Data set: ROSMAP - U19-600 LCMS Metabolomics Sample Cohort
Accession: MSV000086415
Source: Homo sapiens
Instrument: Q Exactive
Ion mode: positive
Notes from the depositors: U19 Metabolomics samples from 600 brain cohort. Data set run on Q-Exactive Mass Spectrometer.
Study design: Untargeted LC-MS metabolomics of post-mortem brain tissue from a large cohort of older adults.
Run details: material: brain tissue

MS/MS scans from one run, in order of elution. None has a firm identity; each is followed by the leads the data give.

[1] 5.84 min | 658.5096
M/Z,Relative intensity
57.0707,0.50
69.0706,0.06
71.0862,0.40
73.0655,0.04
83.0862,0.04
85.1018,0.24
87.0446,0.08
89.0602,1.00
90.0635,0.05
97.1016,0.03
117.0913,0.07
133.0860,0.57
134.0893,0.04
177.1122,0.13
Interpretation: [M+NH4]+ of C33H68O11; a weak lead is C13-Alcohol-10-ethoxylate, CCCCCCCCCCCCCOCCOCCOCCOCCOCCOCCOCCOCCOCCOCCO or something close to it. Estimated probability 0.52.
Candidates for C33H68O11 [M+NH4]+, with the chance of each: 0.38 C13-Alcohol-10-ethoxylate, CCCCCCCCCCCCCOCCOCCOCCOCCOCCOCCOCCOCCOCCOCCO; 0.04 CC(C)CCCCCCCCCCOCCOCCOCCOCCOCCOCCOCCOCCOCCOCCO; 0.58 not listed
Assigned peaks: 177.1122: C8H17O4+; 133.0860: C6H13O3+; 117.0913: C6H13O2+; 89.0602: C4H9O2+; 87.0446: C4H7O2+; 85.1018: C6H13+; 73.0655: C4H9O+; 71.0862: C5H11+; 69.0706: C5H9+; 57.0707: C4H9+

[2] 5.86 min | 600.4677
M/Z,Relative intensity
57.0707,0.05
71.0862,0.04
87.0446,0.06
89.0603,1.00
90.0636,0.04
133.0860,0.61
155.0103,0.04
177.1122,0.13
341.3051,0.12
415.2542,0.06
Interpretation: Likely Polidocanol, CCCCCCCCCCCCOCCOCCOCCOCCOCCOCCOCCOCCOCCO or a close isomer (C30H62O10, [M+NH4]+). Class: Organooxygen compounds. Estimated probability 0.85.
Candidates for C30H62O10 [M+NH4]+, with the chance of each: 0.85 Polidocanol, CCCCCCCCCCCCOCCOCCOCCOCCOCCOCCOCCOCCOCCO; 0.15 not listed
Assigned peaks: 415.2542: C18H39O10+; 177.1122: C8H17O4+; 133.0860: C6H13O3+; 89.0603: C4H9O2+; 87.0446: C4H7O2+; 57.0707: C4H9+

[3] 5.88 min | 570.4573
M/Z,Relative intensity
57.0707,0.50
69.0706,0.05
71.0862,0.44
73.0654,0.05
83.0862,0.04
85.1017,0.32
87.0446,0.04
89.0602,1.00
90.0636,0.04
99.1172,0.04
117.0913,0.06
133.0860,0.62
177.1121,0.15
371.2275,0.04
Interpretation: [M+NH4]+ of C29H60O9; a weak lead is CCCCCCCCCCCCCOCCOCCOCCOCCOCCOCCOCCOCCO or something close to it. Estimated probability 0.52.
Candidates for C29H60O9 [M+NH4]+, with the chance of each: 0.41 CCCCCCCCCCCCCOCCOCCOCCOCCOCCOCCOCCOCCO; 0.10 CC(C)CCCCCCCCCCOCCOCCOCCOCCOCCOCCOCCOCCO; 0.49 not listed
Assigned peaks: 177.1121: C8H17O4+; 133.0860: C6H13O3+; 117.0913: C6H13O2+; 99.1172: C7H15+; 89.0602: C4H9O2+; 87.0446: C4H7O2+; 85.1017: C6H13+; 83.0862: C6H11+; 73.0654: C4H9O+; 71.0862: C5H11+; 69.0706: C5H9+; 57.0707: C4H9+

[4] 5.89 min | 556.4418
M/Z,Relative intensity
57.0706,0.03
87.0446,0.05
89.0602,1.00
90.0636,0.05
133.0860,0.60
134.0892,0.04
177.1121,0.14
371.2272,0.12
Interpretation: Likely Octaethylene glycol monododecyl ether, CCCCCCCCCCCCOCCOCCOCCOCCOCCOCCOCCOCCO or a close isomer (C28H58O9, [M+NH4]+). Class: Organooxygen compounds. Estimated probability 0.74.
Candidates for C28H58O9 [M+NH4]+, with the chance of each: 0.74 Octaethylene glycol monododecyl ether, CCCCCCCCCCCCOCCOCCOCCOCCOCCOCCOCCOCCO; 0.26 not listed
Assigned peaks: 177.1121: C8H17O4+; 133.0860: C6H13O3+; 89.0602: C4H9O2+; 87.0446: C4H7O2+

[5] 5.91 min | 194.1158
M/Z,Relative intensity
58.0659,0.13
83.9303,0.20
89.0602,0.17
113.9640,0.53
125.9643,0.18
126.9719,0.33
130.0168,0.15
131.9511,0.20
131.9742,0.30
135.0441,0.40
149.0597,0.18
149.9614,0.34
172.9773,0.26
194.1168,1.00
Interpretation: Likely inorganic or metal-containing ion. This scan alone may not settle the call. Estimated probability 0.78.

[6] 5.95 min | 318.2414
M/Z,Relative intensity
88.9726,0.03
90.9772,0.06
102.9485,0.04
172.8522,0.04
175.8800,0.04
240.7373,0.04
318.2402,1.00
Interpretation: Tentative composition C18H33NNaO2+. Another ion of the same compound would help confirm this.

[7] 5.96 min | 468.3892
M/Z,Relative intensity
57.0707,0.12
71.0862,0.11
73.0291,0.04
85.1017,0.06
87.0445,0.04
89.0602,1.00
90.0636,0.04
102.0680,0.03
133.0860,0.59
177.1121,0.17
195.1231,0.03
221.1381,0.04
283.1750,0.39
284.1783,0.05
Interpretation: Likely formula C24H50O7 ([M+NH4]+, ion C24H54NO7+). Class: Organooxygen compounds. Estimated probability 0.82.
Candidates for C24H50O7 [M+NH4]+, with the chance of each: 0.38 Hexaethylene glycol monododecyl ether, CCCCCCCCCCCCOCCOCCOCCOCCOCCOCCO; 0.05 CCCCCCCCCCC(C)OCCOCCOCCOCCOCCOCCO (in silico); 0.57 not listed
Assigned peaks: 85.1017: C6H13+; 71.0862: C5H11+; 57.0707: C4H9+

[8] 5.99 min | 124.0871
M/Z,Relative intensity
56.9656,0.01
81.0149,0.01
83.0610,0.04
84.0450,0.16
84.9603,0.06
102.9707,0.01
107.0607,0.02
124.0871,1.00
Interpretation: Tentative composition C6H10N3+.

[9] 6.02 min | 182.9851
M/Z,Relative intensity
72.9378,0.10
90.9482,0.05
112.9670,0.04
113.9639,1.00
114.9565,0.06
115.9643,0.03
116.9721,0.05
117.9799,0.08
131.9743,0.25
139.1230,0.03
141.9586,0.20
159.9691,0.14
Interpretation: Likely inorganic or metal-containing ion. Estimated probability 0.80.

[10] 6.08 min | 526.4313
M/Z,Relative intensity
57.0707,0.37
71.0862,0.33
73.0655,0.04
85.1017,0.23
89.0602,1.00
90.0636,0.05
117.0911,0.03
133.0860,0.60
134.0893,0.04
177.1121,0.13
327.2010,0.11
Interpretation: [M+NH4]+ of C27H56O8; a weak lead is CCCCCCCCCCCCCOCCOCCOCCOCCOCCOCCOCCO or something close to it. Class: Organooxygen compounds. Estimated probability 0.69.
Candidates for C27H56O8 [M+NH4]+, with the chance of each: 0.69 CCCCCCCCCCCCCOCCOCCOCCOCCOCCOCCOCCO; 0.04 CC(C)CCCCCCCCCCOCCOCCOCCOCCOCCOCCOCCO; 0.27 not listed
Assigned peaks: 85.1017: C6H13+; 71.0862: C5H11+; 57.0707: C4H9+

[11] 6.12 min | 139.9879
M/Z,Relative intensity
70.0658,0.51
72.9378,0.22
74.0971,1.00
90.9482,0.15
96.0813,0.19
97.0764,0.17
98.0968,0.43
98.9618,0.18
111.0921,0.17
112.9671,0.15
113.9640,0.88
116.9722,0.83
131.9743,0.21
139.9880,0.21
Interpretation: Likely inorganic or metal-containing ion. This scan alone may not settle the call. Estimated probability 0.78.

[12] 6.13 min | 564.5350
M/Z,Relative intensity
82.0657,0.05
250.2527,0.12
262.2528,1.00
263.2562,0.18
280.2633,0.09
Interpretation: A weak lead: Cer 36:2;O2, C36H69NO3, [M+H]+. Estimated probability 0.52.
Assigned peaks: 280.2633: C18H34NO+; 262.2528: C18H32N+; 82.0657: C5H8N+

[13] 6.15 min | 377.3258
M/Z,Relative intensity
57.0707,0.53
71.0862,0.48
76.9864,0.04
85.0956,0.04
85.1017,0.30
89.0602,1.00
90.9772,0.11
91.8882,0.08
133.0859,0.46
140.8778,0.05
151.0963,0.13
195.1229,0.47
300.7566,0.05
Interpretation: [M+H]+ of C21H44O5; a weak lead is 2-[2-[2-(2-tridecoxyethoxy)ethoxy]ethoxy]ethanol, CCCCCCCCCCCCCOCCOCCOCCOCCO or something close to it. Estimated probability 0.58.
Candidates for C21H44O5 [M+H]+, with the chance of each: 0.58 2-[2-[2-(2-tridecoxyethoxy)ethoxy]ethoxy]ethanol, CCCCCCCCCCCCCOCCOCCOCCOCCO; 0.42 not listed
Assigned peaks: 195.1229: C8H19O5+; 151.0963: C6H15O4+; 85.1017: C6H13+; 71.0862: C5H11+; 57.0707: C4H9+

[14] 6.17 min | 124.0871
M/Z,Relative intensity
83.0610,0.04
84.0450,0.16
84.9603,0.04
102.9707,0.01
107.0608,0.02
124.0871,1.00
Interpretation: Tentative composition C6H10N3+.

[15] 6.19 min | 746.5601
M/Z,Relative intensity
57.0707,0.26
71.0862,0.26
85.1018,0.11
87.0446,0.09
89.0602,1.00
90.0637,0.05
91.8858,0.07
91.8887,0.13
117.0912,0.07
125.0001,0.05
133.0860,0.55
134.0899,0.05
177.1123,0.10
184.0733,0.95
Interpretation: By mass alone: 133.0860 C6H13O3+, 117.0912 C6H13O2+, 89.0602 C4H9O2+, 87.0446 C4H7O2+, 85.1018 C6H13+. Formula: undetermined. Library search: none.
